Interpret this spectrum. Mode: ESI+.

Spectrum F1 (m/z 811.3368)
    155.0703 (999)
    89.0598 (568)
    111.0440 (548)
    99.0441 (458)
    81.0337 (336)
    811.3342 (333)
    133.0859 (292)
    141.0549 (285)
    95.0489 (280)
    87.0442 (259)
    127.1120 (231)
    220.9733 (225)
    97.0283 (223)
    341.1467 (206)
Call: Small ions: 141.0549 C7H9O3+, 127.1120 C8H15O+, 99.0441 C5H7O2+, 89.0598 C4H9O2+, 87.0442 C4H7O2+, 81.0337 C5H5O+. Elutes at 212 s.

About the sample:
Organism or sample type: Homo sapiens
Mass spectrometer: Q Exactive
Study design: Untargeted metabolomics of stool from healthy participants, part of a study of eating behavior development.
Method: C18 RP-UHPLC, Q Exactive, positive mode
Clinical group: healthy
Material: stool
Extract: ethanol-water (9:1)
Title: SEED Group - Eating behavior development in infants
Keywords: Metabolomics
MassIVE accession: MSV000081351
